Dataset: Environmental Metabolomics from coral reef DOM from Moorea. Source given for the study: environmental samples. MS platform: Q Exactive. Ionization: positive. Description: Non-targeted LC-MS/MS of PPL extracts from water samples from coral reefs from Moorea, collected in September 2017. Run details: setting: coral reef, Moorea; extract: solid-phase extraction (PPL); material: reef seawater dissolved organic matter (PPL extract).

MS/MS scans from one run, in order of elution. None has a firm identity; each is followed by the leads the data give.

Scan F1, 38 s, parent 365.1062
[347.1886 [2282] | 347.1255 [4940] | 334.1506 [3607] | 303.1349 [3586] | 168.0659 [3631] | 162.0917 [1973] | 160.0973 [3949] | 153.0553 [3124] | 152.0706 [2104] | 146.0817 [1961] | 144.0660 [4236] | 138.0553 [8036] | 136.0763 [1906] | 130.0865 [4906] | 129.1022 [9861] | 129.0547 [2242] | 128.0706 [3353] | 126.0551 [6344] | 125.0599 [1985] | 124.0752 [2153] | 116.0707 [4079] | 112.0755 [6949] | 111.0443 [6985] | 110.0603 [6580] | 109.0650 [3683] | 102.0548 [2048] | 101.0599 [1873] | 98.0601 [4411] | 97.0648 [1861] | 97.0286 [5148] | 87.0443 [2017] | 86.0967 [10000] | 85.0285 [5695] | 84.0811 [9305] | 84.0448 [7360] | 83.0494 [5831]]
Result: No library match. Formula candidates: C18H19ClFN2O3+, score 0.10. Small ions: 168.0659 C8H10NO3+, 160.0973 C7H14NO3+, 152.0706 C8H10NO2+, 146.0817 C6H12NO3+, 144.0660 C6H10NO3+, 138.0553 C7H8NO2+, 136.0763 C8H10NO+, 130.0865 C6H12NO2+, 129.1022 C6H13N2O+, 129.0547 C6H9O3+, 128.0706 C6H10NO2+, 126.0551 C6H8NO2+, 125.0599 C7H9O2+, 124.0752 C7H10NO+, 116.0707 C5H10NO2+, 112.0755 C6H10NO+, 111.0443 C6H7O2+, 110.0603 C6H8NO+, 109.0650 C7H9O+, 102.0548 C4H8NO2+, 101.0599 C5H9O2+, 98.0601 C5H8NO+, 97.0648 C6H9O+, 97.0286 C5H5O2+, 87.0443 C4H7O2+, 86.0967 C5H12N+, 85.0285 C4H5O2+, 84.0811 C5H10N+, 84.0448 C4H6NO+, 83.0494 C5H7O+. Possible markers: 136.0763 (tyrosine immonium), 86.0967 (leucine or isoleucine immonium), 84.0811 (lysine or pipecolate immonium).

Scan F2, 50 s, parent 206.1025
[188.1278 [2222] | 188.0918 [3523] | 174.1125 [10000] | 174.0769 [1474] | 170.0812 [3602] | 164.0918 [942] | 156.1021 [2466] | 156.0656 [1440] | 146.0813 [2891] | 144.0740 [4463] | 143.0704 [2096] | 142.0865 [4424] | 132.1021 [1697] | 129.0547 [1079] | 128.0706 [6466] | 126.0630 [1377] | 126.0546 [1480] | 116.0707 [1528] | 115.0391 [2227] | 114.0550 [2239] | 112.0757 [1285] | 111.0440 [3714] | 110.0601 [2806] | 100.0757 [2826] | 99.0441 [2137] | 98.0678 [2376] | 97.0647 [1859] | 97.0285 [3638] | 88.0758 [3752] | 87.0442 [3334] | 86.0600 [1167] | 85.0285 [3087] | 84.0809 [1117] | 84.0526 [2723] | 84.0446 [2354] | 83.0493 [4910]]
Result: The ion is C8H16NO5+. Confidence 1.00.
Peak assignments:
  83.0493 C5H7O+
  84.0446 C4H6NO+
  84.0809 C5H10N+
  85.0285 C4H5O2+
  86.0600 C4H8NO+
  87.0442 C4H7O2+
  88.0758 C4H10NO+
  97.0285 C5H5O2+
  97.0647 C6H9O+
  99.0441 C5H7O2+
  100.0757 C5H10NO+
  110.0601 C6H8NO+ (C2H8O4 lost)
  111.0440 C6H7O2+ (C2H9NO3 lost)
  112.0757 C6H10NO+ (C2H6O4 lost)
  114.0550 C5H8NO2+ (C3H8O3 lost)
  115.0391 C5H7O3+ (C3H9NO2 lost)
  116.0707 C5H10NO2+ (C3H6O3 lost)
  126.0546 C6H8NO2+ (C2H8O3 lost)
  128.0706 C6H10NO2+ (C2H6O3 lost)
  129.0547 C6H9O3+ (C2H7NO2 lost)
  132.1021 C6H14NO2+ (C2H2O3 lost)
  142.0865 C7H12NO2+ (CH2O2 + H2O lost)
  143.0704 C7H11O3+ (CH5NO2 lost)
  146.0813 C6H12NO3+ (C2H4O2 lost)
  156.0656 C7H10NO3+ (CH6O2 lost)
  164.0918 C6H14NO4+ (C2H2O lost)
  170.0812 C8H12NO3+ (2 H2O lost)
  174.0769 C7H12NO4+ (CH4O lost)
  188.0918 C8H14NO4+ (H2O lost)

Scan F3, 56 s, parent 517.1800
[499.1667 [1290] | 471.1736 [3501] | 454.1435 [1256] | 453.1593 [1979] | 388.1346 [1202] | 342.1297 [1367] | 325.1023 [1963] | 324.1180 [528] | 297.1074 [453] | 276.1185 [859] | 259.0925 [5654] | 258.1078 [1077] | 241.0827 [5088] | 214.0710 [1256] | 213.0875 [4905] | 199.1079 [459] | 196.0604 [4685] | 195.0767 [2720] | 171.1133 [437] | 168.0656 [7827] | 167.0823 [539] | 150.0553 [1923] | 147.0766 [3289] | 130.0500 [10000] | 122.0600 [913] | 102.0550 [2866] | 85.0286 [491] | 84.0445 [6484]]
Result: Ion formula probably C20H29N4O12+. Likely class: Carboxylic acids and derivatives. Confidence 0.80.
Peak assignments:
  84.0445 C4H6NO+
  85.0286 C4H5O2+
  102.0550 C4H8NO2+
  122.0600 C7H8NO+
  130.0500 C5H8NO3+
  147.0766 C5H11N2O3+
  150.0553 C8H8NO2+
  167.0823 C8H11N2O2+
  168.0656 C8H10NO3+
  171.1133 C8H15N2O2+
  195.0767 C9H11N2O3+
  196.0604 C9H10NO4+
  199.1079 C9H15N2O3+
  213.0875 C9H13N2O4+
  214.0710 C9H12NO5+
  241.0827 C10H13N2O5+
  258.1078 C10H16N3O5+
  259.0925 C10H15N2O6+
  276.1185 C10H18N3O6+
  297.1074 C13H17N2O6+
  325.1023 C14H17N2O7+
  342.1297 C14H20N3O7+
  388.1346 C15H22N3O9+
  453.1593 C16H27N3O12+•
  471.1736 C19H27N4O10+ (CH2O2 lost)
  499.1667 C20H27N4O11+ (H2O lost)
